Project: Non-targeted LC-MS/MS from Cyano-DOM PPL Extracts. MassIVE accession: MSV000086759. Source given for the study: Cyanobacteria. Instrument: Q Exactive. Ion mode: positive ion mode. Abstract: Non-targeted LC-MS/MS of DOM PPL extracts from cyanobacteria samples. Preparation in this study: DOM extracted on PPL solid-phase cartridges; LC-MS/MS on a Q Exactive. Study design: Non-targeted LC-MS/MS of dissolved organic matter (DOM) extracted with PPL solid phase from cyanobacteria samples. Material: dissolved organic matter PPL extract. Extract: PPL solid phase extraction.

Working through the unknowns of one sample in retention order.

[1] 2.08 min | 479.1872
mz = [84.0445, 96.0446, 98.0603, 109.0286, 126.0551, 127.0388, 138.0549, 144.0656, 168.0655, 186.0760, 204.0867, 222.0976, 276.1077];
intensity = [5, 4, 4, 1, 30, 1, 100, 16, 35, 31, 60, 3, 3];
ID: Likely (NAG)(NAM)-None, CC(=O)NC1C(OC2C(CO)OC(O)C(NC(C)=O)C2OC(C)C(=O)O)OC(CO)C(O)C1O or a close isomer (C19H32N2O13, [M+H-H2O]+).
Peaks: 84.0445 C4H6NO+; 98.0603 C5H8NO+; 126.0551 C6H8NO2+; 138.0549 C7H8NO2+; 144.0656 C6H10NO3+; 168.0655 C8H10NO3+; 186.0760 C8H12NO4+; 204.0867 C8H14NO5+
Structure candidates, most likely first: (NAG)(NAM)-None, CC(=O)NC1C(OC2C(CO)OC(O)C(NC(C)=O)C2OC(C)C(=O)O)OC(CO)C(O)C1O as [M+H-H2O]+: 0.48; (NAG)(anNAM)-None, CC(=O)NC1C(OC2C3COC(O3)C(NC(C)=O)C2OC(C)C(=O)O)OC(CO)C(O)C1O as [M+H]+: 0.07; beta-MurNAc-(1->4)-GlcpNAc, CC(=O)NC1C(O)OC(CO)C(OC2OC(CO)C(O)C(OC(C)C(=O)O)C2NC(C)=O)C1O as [M+H-H2O]+: 0.07; CC(=O)NC1C(OC(=O)C(C)OC2C(O)C(CO)OC(O)C2NC(C)=O)OC(CO)C(O)C1O as [M+H-H2O]+: 0.03; none of these: 0.35

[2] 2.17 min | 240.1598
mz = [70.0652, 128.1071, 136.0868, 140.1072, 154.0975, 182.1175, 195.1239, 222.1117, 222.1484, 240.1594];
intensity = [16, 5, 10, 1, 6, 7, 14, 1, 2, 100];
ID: Ion formula C13H22NO3+; adduct and structure open.

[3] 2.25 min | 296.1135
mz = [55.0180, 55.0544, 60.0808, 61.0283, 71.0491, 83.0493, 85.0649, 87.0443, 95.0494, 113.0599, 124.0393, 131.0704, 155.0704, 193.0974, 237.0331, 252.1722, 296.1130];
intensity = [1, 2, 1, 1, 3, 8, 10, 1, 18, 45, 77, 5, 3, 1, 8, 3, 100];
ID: Best ion formula, uncertain: C14H18NO6+.
Peaks: 83.0493 C5H7O+; 85.0649 C5H9O+; 95.0494 C6H7O+; 113.0599 C6H9O2+; 124.0393 C6H6NO2+; 131.0704 C6H11O3+; 296.1130 precursor

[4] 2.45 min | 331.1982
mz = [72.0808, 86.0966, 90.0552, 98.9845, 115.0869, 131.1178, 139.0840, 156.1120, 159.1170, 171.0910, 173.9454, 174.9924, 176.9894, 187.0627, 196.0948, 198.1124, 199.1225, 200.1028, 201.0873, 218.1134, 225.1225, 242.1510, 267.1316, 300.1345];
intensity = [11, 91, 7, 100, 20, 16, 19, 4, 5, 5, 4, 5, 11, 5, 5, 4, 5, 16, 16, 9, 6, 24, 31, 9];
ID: C14H27N4O5+; most likely C14H26N4O5 as [M+H]+. No structure assigned.
Peaks: 72.0808 C4H10N+; 86.0966 C5H12N+; 90.0552 C3H8NO2+; 115.0869 C5H11N2O+; 131.1178 C6H15N2O+; 159.1170 C12H15+; 171.0910 C11H11N2+; 199.1225 C13H15N2+; 200.1028 C8H14N3O3+; 201.0873 C8H13N2O4+; 218.1134 C8H16N3O4+; 225.1225 C11H17N2O3+; 242.1510 C11H20N3O3+ loss of C3H7NO2

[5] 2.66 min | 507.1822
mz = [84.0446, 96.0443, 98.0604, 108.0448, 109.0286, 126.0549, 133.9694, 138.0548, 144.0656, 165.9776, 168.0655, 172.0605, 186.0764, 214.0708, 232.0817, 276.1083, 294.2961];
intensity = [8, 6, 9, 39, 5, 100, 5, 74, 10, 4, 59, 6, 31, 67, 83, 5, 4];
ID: Candidate ion formulas, none certain: C20H31N2O13+, score 0.63. Assuming C20H31N2O13+: assigned ions: 276.1083 C11H18NO7+, 232.0817 C9H14NO6+, 214.0708 C9H12NO5+, 186.0764 C8H12NO4+, 172.0605 C7H10NO4+, 168.0655 C8H10NO3+, 144.0656 C6H10NO3+, 138.0548 C7H8NO2+, 126.0549 C6H8NO2+, 109.0286 C6H5O2+, 108.0448 C6H6NO+, 98.0604 C5H8NO+, 96.0443 C5H6NO+, 84.0446 C4H6NO+. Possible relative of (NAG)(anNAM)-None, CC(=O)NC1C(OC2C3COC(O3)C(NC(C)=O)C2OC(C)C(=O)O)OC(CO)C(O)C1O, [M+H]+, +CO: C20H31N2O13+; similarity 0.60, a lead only.

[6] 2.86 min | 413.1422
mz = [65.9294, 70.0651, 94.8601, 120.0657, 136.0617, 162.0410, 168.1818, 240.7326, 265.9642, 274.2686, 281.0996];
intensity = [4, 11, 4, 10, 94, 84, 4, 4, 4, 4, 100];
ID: [M+H]+ of C15H20N6O8, probably N6-Threonylcarbamoyladenosine, CC(O)C(NC(=O)Nc1ncnc2c1ncn2C1OC(CO)C(O)C1O)C(=O)O.
Peaks: 70.0651 C4H8N+; 120.0657 C4H10NO3+ (piece *NC(C(=O)O)C(C)O); 136.0617 C5H6N5+ protonated adenine; 162.0410 C6H4N5O+; 281.0996 C10H13N6O4+ (piece *n1cnc2c(NC(=O)NC(C(=O)O)C(C)O)ncnc21)
Structure candidates for C15H20N6O8 [M+H]+, most likely first: N6-Threonylcarbamoyladenosine, CC(O)C(NC(=O)Nc1ncnc2c1ncn2C1OC(CO)C(O)C1O)C(=O)O: 0.75; none of these: 0.25

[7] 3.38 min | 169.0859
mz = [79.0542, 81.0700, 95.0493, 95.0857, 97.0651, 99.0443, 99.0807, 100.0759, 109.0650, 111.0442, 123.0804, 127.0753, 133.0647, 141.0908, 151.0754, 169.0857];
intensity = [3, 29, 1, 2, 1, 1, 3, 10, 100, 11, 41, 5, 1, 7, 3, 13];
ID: C9H13O3+; most likely C9H12O3 as [M+H]+. No structure assigned.
Peaks: 81.0700 C6H9+ loss of C3H4O3; 109.0650 C7H9O+ loss of C2H4O2; 111.0442 C6H7O2+ loss of C3H6O; 123.0804 C8H11O+ loss of CH2O2; 127.0753 C7H11O2+ loss of C2H2O; 141.0908 C8H13O2+ loss of CO; 169.0857 precursor
Structure candidates for C9H12O3 [M+H]+, most likely first: 3-methyl-2-(3-oxobutyl)-2H-furan-5-one, CC(=O)CCC1OC(=O)C=C1C: 0.14; 3,5-dimethyl-5-(2-oxopropyl)furan-2-one, CC(=O)CC1(C)C=C(C)C(=O)O1: 0.14; CC(=O)CCC1=C(C)COC1=O (in silico): 0.05; none of these: 0.67

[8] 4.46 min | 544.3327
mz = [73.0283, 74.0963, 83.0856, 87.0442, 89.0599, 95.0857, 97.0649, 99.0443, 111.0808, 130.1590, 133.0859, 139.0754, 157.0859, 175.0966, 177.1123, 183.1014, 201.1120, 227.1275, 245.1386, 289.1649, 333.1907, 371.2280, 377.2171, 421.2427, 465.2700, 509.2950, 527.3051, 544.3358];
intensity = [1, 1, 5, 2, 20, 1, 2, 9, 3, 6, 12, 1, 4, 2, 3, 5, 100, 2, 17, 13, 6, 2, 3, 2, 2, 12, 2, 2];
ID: [M+NH4]+ of C24H46O12; best candidate, uncertain: O=C(CCCCCCC(=O)OCCOCCOCCOCCO)OCCOCCOCCOCCO. Class: Fatty Acyls.
Peaks: 83.0856 C6H11+; 89.0599 C4H9O2+; 99.0443 C5H7O2+; 133.0859 C6H13O3+; 183.1014 C10H15O3+; 201.1120 C10H17O4+; 245.1386 C12H21O5+; 289.1649 C14H25O6+; 509.2950 C24H45O11+ loss of H2O + NH3; 544.3358 precursor
Structure candidates for C24H46O12 [M+NH4]+, most likely first: O=C(CCCCCCC(=O)OCCOCCOCCOCCO)OCCOCCOCCOCCO: 0.62; none of these: 0.38

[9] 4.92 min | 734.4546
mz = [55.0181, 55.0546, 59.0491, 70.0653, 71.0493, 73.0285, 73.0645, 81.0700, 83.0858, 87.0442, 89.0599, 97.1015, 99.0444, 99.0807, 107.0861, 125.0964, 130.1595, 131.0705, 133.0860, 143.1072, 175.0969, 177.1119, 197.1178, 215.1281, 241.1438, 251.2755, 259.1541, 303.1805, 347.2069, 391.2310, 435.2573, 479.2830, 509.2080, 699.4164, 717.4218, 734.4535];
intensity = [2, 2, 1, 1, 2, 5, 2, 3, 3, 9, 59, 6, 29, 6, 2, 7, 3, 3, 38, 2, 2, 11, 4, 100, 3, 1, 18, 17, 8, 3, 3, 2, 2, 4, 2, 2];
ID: C33H68NO16+; most likely C33H64O16 as [M+NH4]+. No structure assigned.
Peaks: 73.0285 C3H5O2+; 87.0442 C4H7O2+; 89.0599 C4H9O2+; 97.1015 C7H13+; 99.0444 C5H7O2+; 99.0807 C6H11O+; 125.0964 C8H13O+; 133.0860 C6H13O3+; 177.1119 C8H17O4+; 215.1281 C11H19O4+; 259.1541 C13H23O5+; 303.1805 C15H27O6+; 347.2069 C17H31O7+; 699.4164 C33H63O15+ loss of H2O + NH3; 734.4535 precursor

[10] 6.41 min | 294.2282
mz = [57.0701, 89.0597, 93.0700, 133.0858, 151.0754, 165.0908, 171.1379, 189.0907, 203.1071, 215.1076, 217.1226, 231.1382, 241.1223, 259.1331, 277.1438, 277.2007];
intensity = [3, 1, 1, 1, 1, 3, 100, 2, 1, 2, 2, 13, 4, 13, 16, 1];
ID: Ion formula C14H32NO5+; adduct and structure open. Some main peaks are unassigned, so the spectrum may be mixed.

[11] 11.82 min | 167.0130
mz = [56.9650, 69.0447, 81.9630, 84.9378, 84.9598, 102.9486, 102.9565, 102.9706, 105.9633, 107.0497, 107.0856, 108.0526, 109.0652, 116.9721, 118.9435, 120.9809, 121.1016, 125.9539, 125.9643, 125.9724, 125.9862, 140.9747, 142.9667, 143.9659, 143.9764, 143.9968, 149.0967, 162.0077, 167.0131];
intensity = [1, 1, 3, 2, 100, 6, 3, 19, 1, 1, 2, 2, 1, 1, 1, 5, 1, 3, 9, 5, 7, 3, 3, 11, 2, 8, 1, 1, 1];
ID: Reads as inorganic or metal-containing ion.
